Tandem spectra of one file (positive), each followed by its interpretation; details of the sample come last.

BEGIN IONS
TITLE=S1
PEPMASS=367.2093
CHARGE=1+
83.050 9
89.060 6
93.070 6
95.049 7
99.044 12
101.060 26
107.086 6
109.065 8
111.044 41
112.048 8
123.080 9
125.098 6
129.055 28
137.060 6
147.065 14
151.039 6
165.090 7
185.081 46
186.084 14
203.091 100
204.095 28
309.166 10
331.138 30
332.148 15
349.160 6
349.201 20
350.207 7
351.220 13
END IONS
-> Ranked ion formulas (unconfirmed): C20H31O6+ (65% of fragment height). Low-mass fragments fit 111.044 C6H7O2+, 109.065 C7H9O+, 107.086 C8H11+, 101.060 C5H9O2+, 99.044 C5H7O2+, 95.049 C6H7O+, 93.070 C7H9+, 89.060 C4H9O2+, 83.050 C5H7O+. Retention time: 2.6 min.

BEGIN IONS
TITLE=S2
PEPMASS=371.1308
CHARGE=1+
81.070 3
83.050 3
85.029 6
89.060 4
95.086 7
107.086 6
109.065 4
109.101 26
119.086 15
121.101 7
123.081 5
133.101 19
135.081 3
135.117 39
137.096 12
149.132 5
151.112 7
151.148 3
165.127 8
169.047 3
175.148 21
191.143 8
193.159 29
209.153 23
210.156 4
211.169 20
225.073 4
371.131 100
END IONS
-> Ion formula probably C15H24NaO9+. Retention time: 2.6 min.
Peak assignments: m/z 81.070 C6H9+ | m/z 83.050 C5H7O+ | m/z 85.029 C4H5O2+ | m/z 89.060 C4H9O2+ | m/z 95.086 C7H11+ | m/z 107.086 C8H11+ | m/z 109.065 C7H9O+ | m/z 109.101 C8H13+ | m/z 119.086 C9H11+ | m/z 121.101 C9H13+ | m/z 133.101 C10H13+ | m/z 135.081 C9H11O+ | m/z 135.117 C10H15+ | m/z 137.096 C9H13O+ | m/z 149.132 C11H17+ | m/z 151.112 C10H15O+ | m/z 151.148 C11H19+ | m/z 165.127 C11H17O+ | m/z 169.047 C6H10NaO4+ | m/z 175.148 C13H19+ (loss of C2H5NaO9) | m/z 191.143 C13H19O+ (loss of C2H5NaO8) | m/z 209.153 C13H21O2+ (loss of C2H3NaO7) | m/z 225.073 C9H14NaO5+ (loss of C6H10O4) | m/z 371.131 C15H24NaO9+ (precursor)

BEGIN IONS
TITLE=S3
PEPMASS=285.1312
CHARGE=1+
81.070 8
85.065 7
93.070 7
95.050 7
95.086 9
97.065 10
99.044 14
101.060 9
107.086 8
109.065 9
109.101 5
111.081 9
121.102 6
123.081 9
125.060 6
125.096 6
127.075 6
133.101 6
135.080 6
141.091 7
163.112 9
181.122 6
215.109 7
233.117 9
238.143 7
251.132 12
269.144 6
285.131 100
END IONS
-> Ion formula probably C12H22NaO6+. A better scan would help confirm this. Retention time: 2.6 min.
Peak assignments: m/z 81.070 C6H9+ | m/z 85.065 C5H9O+ | m/z 93.070 C7H9+ (loss of C5H13NaO6) | m/z 95.050 C6H7O+ (loss of C6H15NaO5) | m/z 95.086 C7H11+ (loss of C5H11NaO6) | m/z 97.065 C6H9O+ (loss of C6H13NaO5) | m/z 99.044 C5H7O2+ (loss of C7H15NaO4) | m/z 101.060 C5H9O2+ (loss of C7H13NaO4) | m/z 107.086 C8H11+ (loss of C4H11NaO6) | m/z 109.065 C7H9O+ (loss of C5H13NaO5) | m/z 109.101 C8H13+ (loss of C4H9NaO6) | m/z 111.081 C7H11O+ (loss of C5H11NaO5) | m/z 121.102 C9H13+ (loss of C3H9NaO6) | m/z 125.060 C7H9O2+ (loss of C5H13NaO4) | m/z 127.075 C7H11O2+ (loss of C5H11NaO4) | m/z 133.101 C10H13+ (loss of C2H9NaO6) | m/z 135.080 C9H11O+ (loss of C3H11NaO5) | m/z 141.091 C8H13O2+ (loss of C4H9NaO4) | m/z 163.112 C11H15O+ (loss of CH7NaO5) | m/z 181.122 C11H17O2+ (loss of CH5NaO4) | m/z 285.131 C12H22NaO6+ (precursor)

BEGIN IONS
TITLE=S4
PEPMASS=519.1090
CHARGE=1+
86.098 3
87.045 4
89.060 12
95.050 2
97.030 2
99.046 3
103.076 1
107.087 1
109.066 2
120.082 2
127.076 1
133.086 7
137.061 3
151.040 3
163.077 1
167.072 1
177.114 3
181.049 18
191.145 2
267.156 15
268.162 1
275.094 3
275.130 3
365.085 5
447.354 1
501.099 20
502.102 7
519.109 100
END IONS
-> Losses from the precursor: H2O to 501.099. Low-mass fragments fit 133.086 C6H13O3+, 120.082 C8H10N+, 103.076 C5H11O2+, 89.060 C4H9O2+. Retention time: 2.6 min.

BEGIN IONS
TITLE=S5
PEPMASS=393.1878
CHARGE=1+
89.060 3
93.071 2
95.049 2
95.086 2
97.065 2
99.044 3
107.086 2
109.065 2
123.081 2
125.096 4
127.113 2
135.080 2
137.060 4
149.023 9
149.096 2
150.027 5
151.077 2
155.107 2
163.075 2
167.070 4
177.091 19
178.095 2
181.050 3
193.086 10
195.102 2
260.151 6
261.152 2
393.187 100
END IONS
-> Ion formula probably C19H30NaO7+. A better scan would help confirm this. Retention time: 2.6 min.
Peak assignments: m/z 89.060 C4H9O2+ | m/z 93.071 C7H9+ | m/z 95.049 C6H7O+ | m/z 95.086 C7H11+ | m/z 97.065 C6H9O+ | m/z 99.044 C5H7O2+ | m/z 107.086 C8H11+ | m/z 109.065 C7H9O+ | m/z 135.080 C9H11O+ | m/z 137.060 C8H9O2+ | m/z 149.023 C8H5O3+ | m/z 149.096 C10H13O+ | m/z 155.107 C9H15O2+ | m/z 163.075 C10H11O2+ | m/z 167.070 C9H11O3+ | m/z 177.091 C11H13O2+ | m/z 181.050 C9H9O4+ | m/z 193.086 C11H13O3+ | m/z 195.102 C11H15O3+ (loss of C8H15NaO4) | m/z 393.187 C19H30NaO7+ (precursor)

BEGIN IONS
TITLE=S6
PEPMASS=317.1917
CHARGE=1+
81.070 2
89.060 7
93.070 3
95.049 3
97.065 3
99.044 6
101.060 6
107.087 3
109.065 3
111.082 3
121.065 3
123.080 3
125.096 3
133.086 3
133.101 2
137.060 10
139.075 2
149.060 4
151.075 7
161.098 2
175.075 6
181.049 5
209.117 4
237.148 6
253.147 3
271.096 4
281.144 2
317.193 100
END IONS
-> Low-mass fragments fit 133.101 C10H13+, 133.086 C6H13O3+, 121.065 C8H9O+, 109.065 C7H9O+, 101.060 C5H9O2+, 99.044 C5H7O2+, 97.065 C6H9O+, 95.049 C6H7O+, 93.070 C7H9+, 89.060 C4H9O2+, 81.070 C6H9+. Retention time: 2.6 min.

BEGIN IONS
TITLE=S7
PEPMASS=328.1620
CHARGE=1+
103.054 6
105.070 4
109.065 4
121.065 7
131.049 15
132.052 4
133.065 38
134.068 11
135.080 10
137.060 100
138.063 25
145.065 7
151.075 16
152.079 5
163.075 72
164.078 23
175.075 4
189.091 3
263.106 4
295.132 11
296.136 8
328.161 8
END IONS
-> Low-mass fragments fit 121.065 C8H9O+, 103.054 C8H7+. Retention time: 2.7 min.

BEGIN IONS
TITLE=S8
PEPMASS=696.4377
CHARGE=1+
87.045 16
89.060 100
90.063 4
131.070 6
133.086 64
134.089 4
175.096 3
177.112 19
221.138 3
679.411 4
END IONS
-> [M+NH4]+ of C30H62O16, probably HO-PEG15-OH, OCCOCCOCCOCCOCCOCCOCCOCCOCCOCCOCCOCCOCCOCCOCCO. Class: Organooxygen compounds. Retention time: 2.7 min.
Candidates for C30H62O16 [M+NH4]+, with the chance of each: HO-PEG15-OH, OCCOCCOCCOCCOCCOCCOCCOCCOCCOCCOCCOCCOCCOCCOCCO: 0.89 | something else: 0.11
Peak assignments: m/z 87.045 C4H7O2+ | m/z 89.060 C4H9O2+ (piece *CCOCCO) | m/z 131.070 C6H11O3+ | m/z 133.086 C6H13O3+ (piece *CCOCCOCCO) | m/z 177.112 C8H17O4+ (piece *CCOCCOCCOCCO) | m/z 679.411 C30H63O16+ (loss of NH3)

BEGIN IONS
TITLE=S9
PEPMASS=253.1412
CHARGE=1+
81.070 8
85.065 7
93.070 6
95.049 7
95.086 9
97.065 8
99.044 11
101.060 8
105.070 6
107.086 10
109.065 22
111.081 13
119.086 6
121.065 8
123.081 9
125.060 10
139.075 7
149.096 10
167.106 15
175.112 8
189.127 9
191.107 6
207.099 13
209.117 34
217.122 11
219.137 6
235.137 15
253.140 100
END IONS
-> Ion formula probably C12H22NaO4+. The call may need more than this one scan. Retention time: 2.7 min.
Peak assignments: m/z 81.070 C6H9+ (loss of C6H13NaO4) | m/z 85.065 C5H9O+ (loss of C7H13NaO3) | m/z 93.070 C7H9+ (loss of C5H13NaO4) | m/z 95.049 C6H7O+ (loss of C6H15NaO3) | m/z 95.086 C7H11+ (loss of C5H11NaO4) | m/z 97.065 C6H9O+ (loss of C6H13NaO3) | m/z 99.044 C5H7O2+ (loss of C7H15NaO2) | m/z 101.060 C5H9O2+ (loss of C7H13NaO2) | m/z 105.070 C8H9+ (loss of C4H13NaO4) | m/z 107.086 C8H11+ (loss of C4H11NaO4) | m/z 109.065 C7H9O+ (loss of C5H13NaO3) | m/z 111.081 C7H11O+ (loss of C5H11NaO3) | m/z 119.086 C9H11+ (loss of C3H11NaO4) | m/z 121.065 C8H9O+ (loss of C4H13NaO3) | m/z 125.060 C7H9O2+ (loss of C5H13NaO2) | m/z 139.075 C8H11O2+ (loss of C4H11NaO2) | m/z 149.096 C10H13O+ (loss of C2H9NaO3) | m/z 167.106 C10H15O2+ (loss of C2H7NaO2) | m/z 175.112 C12H15O+ (loss of H7NaO3) | m/z 207.099 C10H16NaO3+ (loss of C2H6O) | m/z 253.140 C12H22NaO4+ (precursor)

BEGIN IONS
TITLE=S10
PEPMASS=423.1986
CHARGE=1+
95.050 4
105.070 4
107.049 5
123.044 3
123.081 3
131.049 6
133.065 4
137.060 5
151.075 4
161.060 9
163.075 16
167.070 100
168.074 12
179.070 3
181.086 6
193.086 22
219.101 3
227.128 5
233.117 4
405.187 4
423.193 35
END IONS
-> Tentatively 5,5'-Dimethoxysecoisolariciresinol, COc1cc(CC(CO)C(CO)Cc2cc(OC)c(O)c(OC)c2)cc(OC)c1O (C22H30O8, [M+H]+). Class: Dibenzylbutane lignans. Retention time: 2.7 min.
Candidates for C22H30O8 [M+H]+, with the chance of each: 5,5'-Dimethoxysecoisolariciresinol, COc1cc(CC(CO)C(CO)Cc2cc(OC)c(O)c(OC)c2)cc(OC)c1O: 0.54 | COc1cc(CC(O)C(O)CC(O)CCc2cc(OC)c(O)c(OC)c2)ccc1O: 0.04 | something else: 0.42
Peak assignments: m/z 107.049 C7H7O+ | m/z 131.049 C9H7O+ | m/z 137.060 C8H9O2+ | m/z 151.075 C9H11O2+ | m/z 161.060 C10H9O2+ | m/z 163.075 C10H11O2+ | m/z 167.070 C9H11O3+ | m/z 181.086 C10H13O3+ | m/z 193.086 C11H13O3+ | m/z 227.128 C12H19O4+ (loss of C10H12O4)

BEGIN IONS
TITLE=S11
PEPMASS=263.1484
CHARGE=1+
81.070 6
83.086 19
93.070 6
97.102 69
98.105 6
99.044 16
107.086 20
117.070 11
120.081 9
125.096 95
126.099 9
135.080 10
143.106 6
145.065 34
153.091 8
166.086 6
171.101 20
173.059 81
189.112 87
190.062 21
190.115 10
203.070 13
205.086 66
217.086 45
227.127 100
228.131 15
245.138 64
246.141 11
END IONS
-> Tentatively the lipid MG 9:1;O2 (C12H22O6, [M+H]+). Retention time: 2.7 min.
Peak assignments: m/z 81.070 C6H9+ (loss of C6H14O6) | m/z 83.086 C6H11+ (loss of C6H12O6) | m/z 93.070 C7H9+ (loss of C5H14O6) | m/z 97.102 C7H13+ (loss of C5H10O6) | m/z 99.044 C5H7O2+ (loss of C7H16O4) | m/z 107.086 C8H11+ (loss of C4H12O6) | m/z 117.070 C9H9+ (loss of C3H14O6) | m/z 135.080 C9H11O+ (loss of C3H12O5) | m/z 143.106 C8H15O2+ (loss of C4H8O4) | m/z 145.065 C10H9O+ (loss of C2H14O5) | m/z 153.091 C9H13O2+ (loss of C3H10O4) | m/z 171.101 C9H15O3+ (loss of C3H8O3) | m/z 189.112 C9H17O4+ (loss of C3H6O2) | m/z 227.127 C12H19O4+ (loss of 2 H2O) | m/z 245.138 C12H21O5+ (loss of H2O)

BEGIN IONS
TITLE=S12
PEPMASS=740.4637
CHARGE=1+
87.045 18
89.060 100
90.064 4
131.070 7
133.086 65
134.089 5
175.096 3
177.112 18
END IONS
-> [M+NH4]+ of C32H66O17, probably HO-PEG16-OH, OCCOCCOCCOCCOCCOCCOCCOCCOCCOCCOCCOCCOCCOCCOCCOCCO. Class: Organooxygen compounds. Retention time: 2.7 min.
Candidates for C32H66O17 [M+NH4]+, with the chance of each: HO-PEG16-OH, OCCOCCOCCOCCOCCOCCOCCOCCOCCOCCOCCOCCOCCOCCOCCOCCO: 0.84 | something else: 0.16
Peak assignments: m/z 87.045 C4H7O2+ | m/z 89.060 C4H9O2+ (piece *CCOCCO) | m/z 131.070 C6H11O3+ | m/z 133.086 C6H13O3+ (piece *CCOCCOCCO) | m/z 177.112 C8H17O4+ (piece *CCOCCOCCOCCO)

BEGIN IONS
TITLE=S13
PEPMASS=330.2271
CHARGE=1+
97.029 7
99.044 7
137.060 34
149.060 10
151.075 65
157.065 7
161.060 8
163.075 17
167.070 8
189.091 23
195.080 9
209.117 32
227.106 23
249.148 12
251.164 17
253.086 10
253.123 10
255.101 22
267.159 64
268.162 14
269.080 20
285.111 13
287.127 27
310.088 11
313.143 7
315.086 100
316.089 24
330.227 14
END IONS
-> Ion C17H32NO5+, likely [M+NH4]+ of C17H28O5; structure open. Much of the strong signal is not assigned to this ion. Retention time: 2.7 min.

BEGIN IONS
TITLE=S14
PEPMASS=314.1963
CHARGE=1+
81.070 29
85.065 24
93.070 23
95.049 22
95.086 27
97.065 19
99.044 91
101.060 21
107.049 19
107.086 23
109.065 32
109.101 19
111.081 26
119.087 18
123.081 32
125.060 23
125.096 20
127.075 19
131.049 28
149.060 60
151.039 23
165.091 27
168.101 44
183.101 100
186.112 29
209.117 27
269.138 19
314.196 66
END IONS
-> Ion formula probably C16H28NO5+. Retention time: 2.7 min.
Peak assignments: m/z 81.070 C6H9+ | m/z 85.065 C5H9O+ | m/z 93.070 C7H9+ | m/z 95.049 C6H7O+ | m/z 95.086 C7H11+ | m/z 97.065 C6H9O+ | m/z 99.044 C5H7O2+ | m/z 101.060 C5H9O2+ | m/z 107.049 C7H7O+ | m/z 107.086 C8H11+ | m/z 109.065 C7H9O+ | m/z 109.101 C8H13+ | m/z 111.081 C7H11O+ | m/z 125.060 C7H9O2+ (loss of C9H19NO3) | m/z 127.075 C7H11O2+ (loss of C9H17NO3) | m/z 131.049 C9H7O+ (loss of C7H21NO4) | m/z 149.060 C9H9O2+ (loss of C7H19NO3) | m/z 151.039 C8H7O3+ (loss of C8H21NO2) | m/z 165.091 C10H13O2+ (loss of C6H15NO3) | m/z 168.101 C9H14NO2+ (loss of C7H14O3) | m/z 183.101 C10H15O3+ (loss of C6H13NO2) | m/z 186.112 C9H16NO3+ (loss of C7H12O2) | m/z 209.117 C12H17O3+ (loss of C4H11NO2) | m/z 269.138 C14H21O5+ (loss of C2H7N) | m/z 314.196 C16H28NO5+ (precursor)

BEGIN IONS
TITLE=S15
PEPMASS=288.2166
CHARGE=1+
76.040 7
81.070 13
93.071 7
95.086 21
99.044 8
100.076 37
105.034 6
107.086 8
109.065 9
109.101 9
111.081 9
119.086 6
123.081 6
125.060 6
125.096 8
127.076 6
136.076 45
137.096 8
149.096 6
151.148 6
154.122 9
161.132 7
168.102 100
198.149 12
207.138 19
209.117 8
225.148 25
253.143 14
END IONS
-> Ion formula probably C15H30NO4+. Retention time: 2.7 min.
Peak assignments: m/z 76.040 C2H6NO2+ | m/z 81.070 C6H9+ | m/z 95.086 C7H11+ (loss of C8H19NO4) | m/z 99.044 C5H7O2+ (loss of C10H23NO2) | m/z 100.076 C5H10NO+ (loss of C10H20O3) | m/z 105.034 C7H5O+ (loss of C8H25NO3) | m/z 107.086 C8H11+ (loss of C7H19NO4) | m/z 109.065 C7H9O+ (loss of C8H21NO3) | m/z 109.101 C8H13+ (loss of C7H17NO4) | m/z 111.081 C7H11O+ (loss of C8H19NO3) | m/z 119.086 C9H11+ (loss of C6H19NO4) | m/z 125.060 C7H9O2+ (loss of C8H21NO2) | m/z 127.076 C7H11O2+ (loss of C8H19NO2) | m/z 136.076 C8H10NO+ (loss of C7H20O3) | m/z 137.096 C9H13O+ (loss of C6H17NO3) | m/z 149.096 C10H13O+ (loss of C5H17NO3) | m/z 151.148 C11H19+ (loss of C4H11NO4) | m/z 154.122 C9H16NO+ (loss of C6H14O3) | m/z 161.132 C12H17+ (loss of C3H13NO4) | m/z 198.149 C11H20NO2+ (loss of C4H10O2) | m/z 207.138 C13H19O2+ (loss of C2H11NO2) | m/z 225.148 C13H21O3+ (loss of C2H9NO)

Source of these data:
Listed for the study as a whole: Homo sapiens, environmental samples
MS platform: Orbitrap (Q-Exactive)
Preparation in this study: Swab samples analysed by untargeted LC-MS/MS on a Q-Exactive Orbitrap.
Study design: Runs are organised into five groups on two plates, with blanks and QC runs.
Material: swab
